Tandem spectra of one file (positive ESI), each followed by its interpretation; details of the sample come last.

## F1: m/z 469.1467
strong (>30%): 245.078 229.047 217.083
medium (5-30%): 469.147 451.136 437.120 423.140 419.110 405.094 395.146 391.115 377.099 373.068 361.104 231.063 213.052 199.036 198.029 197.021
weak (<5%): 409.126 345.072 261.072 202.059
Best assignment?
Formula candidates: C23H26NaO9+ (score 0.81, explains 95%). If right, neutral C23H26O9, [M+Na]+. If C23H26NaO9+: peaks explained: 451.136 C23H24NaO8+, 437.120 C22H22NaO8+, 395.146 C21H24NaO6+, 391.115 C21H20NaO6+, 377.099 C20H18NaO6+, 361.104 C20H18NaO5+, 245.078 C12H14NaO4+, 231.063 C11H12NaO4+, 229.047 C11H10NaO4+, 217.083 C11H14NaO3+, 213.052 C11H10NaO3+, 199.036 C10H8NaO3+, 197.021 C10H6NaO3+. Eluted at 0.7 min.

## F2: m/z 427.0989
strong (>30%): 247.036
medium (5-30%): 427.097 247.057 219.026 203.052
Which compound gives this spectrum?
Formula candidates: C18H23N2O6S2+ (score 0.37, explains 96%). Losses from the precursor: C6H12O6 to 247.036. Eluted at 0.7 min.

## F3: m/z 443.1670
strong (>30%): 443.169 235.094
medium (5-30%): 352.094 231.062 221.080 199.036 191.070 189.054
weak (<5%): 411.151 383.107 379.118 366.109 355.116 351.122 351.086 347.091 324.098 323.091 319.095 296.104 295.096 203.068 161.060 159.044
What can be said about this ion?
No confident match or formula. Eluted at 0.8 min.

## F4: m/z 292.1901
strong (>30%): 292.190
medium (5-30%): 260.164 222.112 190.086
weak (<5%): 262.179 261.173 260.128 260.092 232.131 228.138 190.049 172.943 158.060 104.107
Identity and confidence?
Ion formula probably C17H26NO3+. (p = 0.84). Eluted at 0.6 min.
Fragment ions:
  m/z 104.107 C5H14NO+
  m/z 158.060 C10H8NO+
  m/z 190.086 C11H12NO2+
  m/z 222.112 C12H16NO3+ loss of C5H10
  m/z 292.190 C17H26NO3+ (precursor)

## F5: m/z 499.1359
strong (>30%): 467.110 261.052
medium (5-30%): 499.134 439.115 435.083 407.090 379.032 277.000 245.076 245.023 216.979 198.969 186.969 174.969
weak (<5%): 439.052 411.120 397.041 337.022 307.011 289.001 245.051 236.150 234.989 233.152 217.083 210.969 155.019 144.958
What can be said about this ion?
Losses from the precursor: CH4O to 467.110, C2H4O2 to 439.115. Eluted at 1.1 min.

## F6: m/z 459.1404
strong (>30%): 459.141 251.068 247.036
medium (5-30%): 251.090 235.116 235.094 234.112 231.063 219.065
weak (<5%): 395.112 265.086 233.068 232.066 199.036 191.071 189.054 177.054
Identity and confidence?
Unassigned. Eluted at 0.8 min.

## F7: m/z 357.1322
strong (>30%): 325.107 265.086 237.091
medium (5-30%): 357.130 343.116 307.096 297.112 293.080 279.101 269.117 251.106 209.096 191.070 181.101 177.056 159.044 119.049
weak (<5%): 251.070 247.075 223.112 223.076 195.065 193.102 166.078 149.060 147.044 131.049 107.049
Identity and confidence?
Ion C20H21O6+, likely [M+H]+ of C20H20O6; structure open. (p = 0.83). Eluted at 0.8 min.
Fragment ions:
  m/z 119.049 C8H7O+
  m/z 147.044 C9H7O2+
  m/z 159.044 C10H7O2+
  m/z 177.056 C10H9O3+
  m/z 181.101 C14H13+
  m/z 191.070 C11H11O3+
  m/z 195.065 C10H11O4+
  m/z 209.096 C15H13O+
  m/z 237.091 C16H13O2+
  m/z 265.086 C17H13O3+ loss of C3H8O3
  m/z 269.117 C17H17O3+ loss of C3H4O3
  m/z 279.101 C18H15O3+ loss of C2H6O3
  m/z 293.080 C18H13O4+ loss of C2H8O2
  m/z 297.112 C18H17O4+ loss of C2H4O2
  m/z 325.107 C19H17O5+ loss of CH4O
  m/z 357.130 C20H21O6+ (precursor)

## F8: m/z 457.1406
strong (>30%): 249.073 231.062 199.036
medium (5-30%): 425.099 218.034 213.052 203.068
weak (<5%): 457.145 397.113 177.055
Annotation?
Formula candidates: C23H22FN2O7+ (score 0.25, explains 91%). Eluted at 0.7 min.

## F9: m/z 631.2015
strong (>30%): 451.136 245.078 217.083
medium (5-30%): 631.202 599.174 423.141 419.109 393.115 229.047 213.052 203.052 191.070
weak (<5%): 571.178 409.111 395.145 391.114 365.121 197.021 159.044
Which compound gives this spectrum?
Ion C29H36NaO14+, likely [M+Na]+ of C29H36O14; structure open. (p = 0.80). Eluted at 0.7 min.
Fragment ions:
  m/z 191.070 C11H11O3+
  m/z 203.052 C6H12NaO6+
  m/z 213.052 C11H10NaO3+
  m/z 217.083 C11H14NaO3+
  m/z 229.047 C11H10NaO4+
  m/z 245.078 C12H14NaO4+
  m/z 391.114 C21H20NaO6+
  m/z 393.115 C17H22NaO9+
  m/z 409.111 C17H22NaO10+
  m/z 423.141 C22H24NaO7+
  m/z 451.136 C23H24NaO8+
  m/z 599.174 C28H32NaO13+ loss of CH4O
  m/z 631.202 C29H36NaO14+ (precursor)

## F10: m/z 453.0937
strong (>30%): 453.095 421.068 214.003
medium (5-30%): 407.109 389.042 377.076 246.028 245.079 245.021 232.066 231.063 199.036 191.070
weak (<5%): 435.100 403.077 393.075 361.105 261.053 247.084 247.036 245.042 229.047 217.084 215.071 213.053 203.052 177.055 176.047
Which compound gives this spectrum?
Formula candidates: C17H22N2NaO9S+ (score 0.10, explains 93%). Losses from the precursor: CH4O to 421.068. Eluted at 0.7 min.

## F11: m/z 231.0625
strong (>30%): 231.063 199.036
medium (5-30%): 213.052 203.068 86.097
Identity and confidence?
Ion formula probably C11H12NaO4+. (p = 0.67). Eluted at 0.7 min.
Fragment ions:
  m/z 199.036 C10H8NaO3+ loss of CH4O
  m/z 203.068 C10H12NaO3+ loss of CO
  m/z 213.052 C11H10NaO3+ loss of H2O
  m/z 231.063 C11H12NaO4+ (precursor)

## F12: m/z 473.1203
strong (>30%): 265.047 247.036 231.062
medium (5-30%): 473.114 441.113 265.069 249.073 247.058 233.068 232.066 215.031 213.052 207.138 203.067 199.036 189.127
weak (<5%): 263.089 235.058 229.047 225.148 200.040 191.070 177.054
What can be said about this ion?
Formula candidates: C14H27N4O10P2+ (score 0.12, explains 96%). Eluted at 0.7 min.

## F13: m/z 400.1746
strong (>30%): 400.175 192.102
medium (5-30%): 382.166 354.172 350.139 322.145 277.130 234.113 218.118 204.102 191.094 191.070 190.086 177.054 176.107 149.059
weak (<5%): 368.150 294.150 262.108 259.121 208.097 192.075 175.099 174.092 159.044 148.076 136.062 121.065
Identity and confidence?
Ion formula probably C22H26NO6+. (p = 0.87). Eluted at 0.7 min.
Fragment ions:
  m/z 121.065 C8H9O+
  m/z 148.076 C9H10NO+
  m/z 149.059 C9H9O2+
  m/z 159.044 C10H7O2+
  m/z 174.092 C11H12NO+
  m/z 175.099 C11H13NO+•
  m/z 176.107 C11H14NO+
  m/z 177.054 C10H9O3+
  m/z 190.086 C11H12NO2+
  m/z 191.070 C11H11O3+
  m/z 191.094 C11H13NO2+•
  m/z 192.102 C11H14NO2+
  m/z 204.102 C12H14NO2+
  m/z 208.097 C11H14NO3+
  m/z 218.118 C13H16NO2+
  m/z 234.113 C13H16NO3+
  m/z 259.121 C15H17NO3+•
  m/z 262.108 C14H16NO4+
  m/z 294.150 C19H20NO2+
  m/z 322.145 C20H20NO3+ loss of C2H6O3
  m/z 350.139 C21H20NO4+ loss of CH6O2
  m/z 354.172 C21H24NO4+ loss of CH2O2
  m/z 368.150 C21H22NO5+ loss of CH4O
  m/z 382.166 C22H24NO5+ loss of H2O
  m/z 400.175 C22H26NO6+ (precursor)

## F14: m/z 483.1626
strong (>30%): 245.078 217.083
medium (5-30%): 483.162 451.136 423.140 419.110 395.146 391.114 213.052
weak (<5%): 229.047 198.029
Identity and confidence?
Ion formula probably C24H28NaO9+. (p = 0.62). Eluted at 0.7 min.
Fragment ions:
  m/z 213.052 C11H10NaO3+
  m/z 217.083 C11H14NaO3+
  m/z 245.078 C12H14NaO4+
  m/z 395.146 C21H24NaO6+ loss of C3H4O3
  m/z 451.136 C23H24NaO8+ loss of CH4O
  m/z 483.162 C24H28NaO9+ (precursor)
Ranked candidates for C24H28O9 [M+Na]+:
  COC(=O)C=CC1=CC2C(=O)C(OC)(OC)C1C(C(=O)OC)C2c1ccc(OC)c(OC)c1, p=21%
  none of these, p=79%

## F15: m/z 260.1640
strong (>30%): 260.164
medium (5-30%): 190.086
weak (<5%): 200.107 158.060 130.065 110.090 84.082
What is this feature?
Ion C16H22NO2+, likely [M+H]+ of C16H21NO2; structure open. (p = 0.82). Eluted at 0.7 min.
Fragment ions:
  m/z 130.065 C9H8N+
  m/z 158.060 C10H8NO+
  m/z 190.086 C11H12NO2+ loss of C5H10
  m/z 200.107 C13H14NO+ loss of C3H8O
  m/z 260.164 C16H22NO2+ (precursor)

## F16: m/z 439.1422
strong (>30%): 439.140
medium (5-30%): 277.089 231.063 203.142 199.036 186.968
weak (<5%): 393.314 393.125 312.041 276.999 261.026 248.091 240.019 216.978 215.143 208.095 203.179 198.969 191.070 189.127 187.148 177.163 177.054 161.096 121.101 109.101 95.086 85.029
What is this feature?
Losses from the precursor: C6H10O5 to 277.089. Eluted at 1.1 min.

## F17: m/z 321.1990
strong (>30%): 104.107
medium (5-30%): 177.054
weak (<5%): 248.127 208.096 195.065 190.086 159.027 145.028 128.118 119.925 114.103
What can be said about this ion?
Formula candidates: C18H29N2OS+ (score 0.41, explains 41%). Eluted at 0.7 min.

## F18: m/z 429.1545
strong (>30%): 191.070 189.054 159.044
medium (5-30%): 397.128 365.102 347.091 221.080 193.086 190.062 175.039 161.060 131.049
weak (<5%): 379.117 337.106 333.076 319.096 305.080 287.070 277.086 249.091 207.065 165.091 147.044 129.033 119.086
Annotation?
Ion C23H25O8+, likely [M+H]+ of C23H24O8; structure open. (p = 0.88). Eluted at 0.9 min.
Fragment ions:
  m/z 131.049 C9H7O+
  m/z 159.044 C10H7O2+
  m/z 161.060 C10H9O2+
  m/z 175.039 C10H7O3+
  m/z 189.054 C11H9O3+
  m/z 190.062 C11H10O3+•
  m/z 191.070 C11H11O3+
  m/z 193.086 C11H13O3+
  m/z 207.065 C11H11O4+
  m/z 221.080 C12H13O4+
  m/z 319.096 C20H15O4+
  m/z 347.091 C21H15O5+ loss of C2H10O3
  m/z 365.102 C21H17O6+ loss of C2H8O2
  m/z 397.128 C22H21O7+ loss of CH4O
Ranked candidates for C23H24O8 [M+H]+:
  COC(=O)C=Cc1ccc(OCOc2ccc(C=CC(=O)OC)cc2OC)c(OC)c1, p=18%
  COC(=O)C=Cc1cc(OC)c2c(c1)C(C(=O)OC)C(c1ccc(OC)c(OC)c1)O2, p=7%
  none of these, p=75%

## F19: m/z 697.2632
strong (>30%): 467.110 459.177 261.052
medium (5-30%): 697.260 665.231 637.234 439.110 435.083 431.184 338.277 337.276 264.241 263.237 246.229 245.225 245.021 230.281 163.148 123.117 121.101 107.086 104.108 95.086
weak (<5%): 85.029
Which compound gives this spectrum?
Unassigned. Eluted at 1.0 min.

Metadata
Species: Stachytarpheta cayennensis
Mass spectrometer: Q Exactive
Extract: methanol-water (4:1)
Latitude and longitude as deposited: 21.59 N, 157.96 W
Material: plant
Method: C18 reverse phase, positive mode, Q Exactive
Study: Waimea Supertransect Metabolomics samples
